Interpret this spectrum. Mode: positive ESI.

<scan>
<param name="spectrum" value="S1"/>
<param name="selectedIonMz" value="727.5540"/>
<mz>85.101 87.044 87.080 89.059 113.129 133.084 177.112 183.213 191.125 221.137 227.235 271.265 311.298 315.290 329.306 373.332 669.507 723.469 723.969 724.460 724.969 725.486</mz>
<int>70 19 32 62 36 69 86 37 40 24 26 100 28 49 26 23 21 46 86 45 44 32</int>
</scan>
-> Fragments with one fitting formula: 89.059 C4H9O2+, 87.044 C4H7O2+, 85.101 C6H13+. Often a marker: 89.059 (polyethylene glycol unit); isomers are possible. tR 7.3 min.
